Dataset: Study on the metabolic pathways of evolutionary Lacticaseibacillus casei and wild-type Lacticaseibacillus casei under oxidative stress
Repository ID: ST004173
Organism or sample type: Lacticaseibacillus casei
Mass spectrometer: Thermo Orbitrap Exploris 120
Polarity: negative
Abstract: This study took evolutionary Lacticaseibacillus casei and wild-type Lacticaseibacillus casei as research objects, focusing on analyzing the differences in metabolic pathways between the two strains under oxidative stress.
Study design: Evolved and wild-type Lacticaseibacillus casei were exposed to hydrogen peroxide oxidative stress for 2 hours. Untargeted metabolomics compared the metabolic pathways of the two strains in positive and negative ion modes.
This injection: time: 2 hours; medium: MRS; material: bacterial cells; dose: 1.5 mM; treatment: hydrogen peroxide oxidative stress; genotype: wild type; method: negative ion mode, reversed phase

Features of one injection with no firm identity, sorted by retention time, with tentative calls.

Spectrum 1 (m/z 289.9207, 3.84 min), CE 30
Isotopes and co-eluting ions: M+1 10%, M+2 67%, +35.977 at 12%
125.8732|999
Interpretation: Reads as inorganic or metal-containing ion.

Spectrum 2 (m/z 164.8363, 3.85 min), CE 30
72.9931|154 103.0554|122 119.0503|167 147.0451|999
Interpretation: No annotation. The spectrum may be mixed.

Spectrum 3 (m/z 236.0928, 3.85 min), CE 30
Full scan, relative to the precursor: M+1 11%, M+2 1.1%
88.0404|999[C3H6NO2- loss of C9H8O2] 89.0436|291 91.0554|69[C7H7- from *Cc1ccccc1] 92.0588|50 147.0448|54[C9H7O2- from *C(Cc1ccccc1)C(=O)O] 148.0480|114 165.0755|81 236.0932|41[C12H14NO4- (precursor)]
Interpretation: [M-H]- of C12H15NO4, probably 1-carboxyethylphenylalanine, CC(NC(Cc1ccccc1)C(=O)O)C(=O)O.
Candidates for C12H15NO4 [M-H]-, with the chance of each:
  1-carboxyethylphenylalanine, CC(NC(Cc1ccccc1)C(=O)O)C(=O)O, p=71%
  N-lactoyl-phenylalanine, CC(O)C(=O)NC(Cc1ccccc1)C(=O)O, p=10%
  something else, p=19%
